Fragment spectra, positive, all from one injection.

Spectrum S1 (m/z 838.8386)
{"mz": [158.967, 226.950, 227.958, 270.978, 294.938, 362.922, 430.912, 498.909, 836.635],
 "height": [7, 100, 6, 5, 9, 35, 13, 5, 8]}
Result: Likely salt cluster ion: C12H8O20F6Na11+. (p = 0.89). Retention time: 621 s.

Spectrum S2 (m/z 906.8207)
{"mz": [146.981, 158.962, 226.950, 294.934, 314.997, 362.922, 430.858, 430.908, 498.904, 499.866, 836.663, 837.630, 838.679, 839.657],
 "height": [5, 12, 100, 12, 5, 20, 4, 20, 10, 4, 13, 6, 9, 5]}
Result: Likely salt cluster ion: C13H13O26Na14+. A better scan would help confirm this. (p = 0.88). Retention time: 621 s.

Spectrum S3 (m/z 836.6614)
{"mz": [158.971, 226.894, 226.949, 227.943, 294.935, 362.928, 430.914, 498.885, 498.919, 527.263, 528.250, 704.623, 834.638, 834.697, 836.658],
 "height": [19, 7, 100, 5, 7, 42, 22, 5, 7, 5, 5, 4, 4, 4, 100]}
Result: The ion is C47H91NNaO9+. Another ion of the same compound would help confirm this. Some main peaks are unassigned, so the spectrum may be mixed. Retention time: 626 s.

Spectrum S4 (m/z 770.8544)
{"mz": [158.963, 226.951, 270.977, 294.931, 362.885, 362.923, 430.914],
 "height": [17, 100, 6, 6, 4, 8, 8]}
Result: Likely salt cluster ion: C11H7O18F6Na10+. (p = 0.90). Retention time: 631 s.

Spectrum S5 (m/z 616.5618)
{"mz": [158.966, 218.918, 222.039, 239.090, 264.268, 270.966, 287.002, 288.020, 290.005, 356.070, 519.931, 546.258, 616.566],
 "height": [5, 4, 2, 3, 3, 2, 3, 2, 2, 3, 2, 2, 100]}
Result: Tentative composition C40H74NO3+. A better scan would help confirm this. Retention time: 634 s.

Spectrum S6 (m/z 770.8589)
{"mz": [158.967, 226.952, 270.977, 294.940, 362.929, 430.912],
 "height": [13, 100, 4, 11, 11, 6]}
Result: Likely salt cluster ion: C11H7O18F6Na10+. (p = 0.90). Retention time: 637 s.

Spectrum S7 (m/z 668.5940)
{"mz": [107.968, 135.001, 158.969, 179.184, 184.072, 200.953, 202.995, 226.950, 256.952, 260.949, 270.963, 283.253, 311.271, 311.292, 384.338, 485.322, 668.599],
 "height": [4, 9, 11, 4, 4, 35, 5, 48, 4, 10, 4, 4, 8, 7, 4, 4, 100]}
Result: Tentative composition C42H79NNaO3+. Another ion of the same compound would help confirm this. Retention time: 644 s.

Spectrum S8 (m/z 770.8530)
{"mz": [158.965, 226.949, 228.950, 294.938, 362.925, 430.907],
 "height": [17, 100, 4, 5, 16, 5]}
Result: Likely salt cluster ion: C11H7O18F6Na10+. (p = 0.90). Retention time: 645 s.

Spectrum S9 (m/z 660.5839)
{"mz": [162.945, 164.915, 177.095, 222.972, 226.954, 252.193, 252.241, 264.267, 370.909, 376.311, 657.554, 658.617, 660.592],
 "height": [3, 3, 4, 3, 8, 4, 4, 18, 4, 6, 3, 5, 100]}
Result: Tentative composition C40H79NNaO4+. A better scan would help confirm this. Retention time: 651 s.

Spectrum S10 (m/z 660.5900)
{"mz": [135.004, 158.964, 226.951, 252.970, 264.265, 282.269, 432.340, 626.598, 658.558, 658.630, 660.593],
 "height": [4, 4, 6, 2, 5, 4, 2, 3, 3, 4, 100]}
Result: Tentative composition C40H79NNaO4+. A better scan would help confirm this. Retention time: 652 s.

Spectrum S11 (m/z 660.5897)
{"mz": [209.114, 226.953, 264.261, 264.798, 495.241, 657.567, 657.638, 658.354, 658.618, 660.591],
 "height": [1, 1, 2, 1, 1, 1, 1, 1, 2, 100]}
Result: Tentative composition C40H79NNaO4+. A better scan would help confirm this. Retention time: 657 s.

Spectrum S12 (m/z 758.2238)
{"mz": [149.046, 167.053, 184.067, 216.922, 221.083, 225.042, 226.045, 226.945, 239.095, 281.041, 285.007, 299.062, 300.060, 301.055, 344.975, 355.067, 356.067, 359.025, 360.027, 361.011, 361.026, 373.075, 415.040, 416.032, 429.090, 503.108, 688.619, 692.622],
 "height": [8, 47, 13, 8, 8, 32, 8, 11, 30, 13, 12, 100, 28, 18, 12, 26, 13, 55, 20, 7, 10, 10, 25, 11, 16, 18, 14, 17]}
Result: Likely siloxane background ion. (p = 0.95). Retention time: 662 s.

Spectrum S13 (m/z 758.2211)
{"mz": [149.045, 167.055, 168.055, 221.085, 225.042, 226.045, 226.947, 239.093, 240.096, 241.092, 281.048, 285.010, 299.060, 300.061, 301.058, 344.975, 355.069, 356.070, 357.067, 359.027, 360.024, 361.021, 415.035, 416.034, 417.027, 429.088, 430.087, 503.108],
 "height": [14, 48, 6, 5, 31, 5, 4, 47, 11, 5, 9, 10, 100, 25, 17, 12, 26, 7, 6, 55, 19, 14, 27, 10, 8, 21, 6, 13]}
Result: Likely siloxane background ion. (p = 0.95). Retention time: 663 s.

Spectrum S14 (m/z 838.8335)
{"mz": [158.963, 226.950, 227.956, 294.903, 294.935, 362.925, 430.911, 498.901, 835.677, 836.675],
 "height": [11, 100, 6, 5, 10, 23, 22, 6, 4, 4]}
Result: Likely salt cluster ion: C12H8O20F6Na11+. (p = 0.89). Retention time: 665 s.

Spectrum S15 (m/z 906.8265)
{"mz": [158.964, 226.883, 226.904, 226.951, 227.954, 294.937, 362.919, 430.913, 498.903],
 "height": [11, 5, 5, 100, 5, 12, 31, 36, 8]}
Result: Likely salt cluster ion: C13H13O26Na14+. A better scan would help confirm this. (p = 0.88). Retention time: 667 s.

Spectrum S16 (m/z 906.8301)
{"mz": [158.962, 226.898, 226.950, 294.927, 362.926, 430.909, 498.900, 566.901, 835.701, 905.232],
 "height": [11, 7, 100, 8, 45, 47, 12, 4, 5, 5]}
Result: Likely salt cluster ion: C13H13O26Na14+. A better scan would help confirm this. (p = 0.85). Retention time: 669 s.

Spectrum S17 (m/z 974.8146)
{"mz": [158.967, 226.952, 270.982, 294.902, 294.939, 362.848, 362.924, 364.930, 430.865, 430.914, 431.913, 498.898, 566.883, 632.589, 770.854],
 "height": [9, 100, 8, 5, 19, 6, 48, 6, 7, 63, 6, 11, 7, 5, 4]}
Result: Likely salt cluster ion: C14H14O28Na15+. (p = 0.65). Retention time: 671 s.

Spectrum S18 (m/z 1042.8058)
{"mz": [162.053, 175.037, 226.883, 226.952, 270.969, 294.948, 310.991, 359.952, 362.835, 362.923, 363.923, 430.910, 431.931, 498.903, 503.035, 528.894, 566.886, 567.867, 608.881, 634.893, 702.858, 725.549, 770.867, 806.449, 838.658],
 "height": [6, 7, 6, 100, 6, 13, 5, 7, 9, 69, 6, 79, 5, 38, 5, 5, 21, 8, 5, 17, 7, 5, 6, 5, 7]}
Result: Tentative composition C64H109NNaO8+. Another ion of the same compound would help confirm this. Some main peaks are unassigned, so the spectrum may be mixed. Retention time: 674 s.

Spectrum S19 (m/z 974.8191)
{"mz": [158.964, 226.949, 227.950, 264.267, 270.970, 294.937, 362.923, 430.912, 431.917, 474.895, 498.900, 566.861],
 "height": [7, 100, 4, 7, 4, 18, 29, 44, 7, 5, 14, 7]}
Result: Tentative composition C63H108NO6+. A better scan would help confirm this. Some main peaks are unassigned, so the spectrum may be mixed. Retention time: 675 s.

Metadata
Source given for the study: animalia
Instrument: maXis
Preparation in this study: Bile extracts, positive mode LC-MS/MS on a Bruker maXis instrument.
Method: positive mode LC-MS/MS, maXis
Material: bile
Title: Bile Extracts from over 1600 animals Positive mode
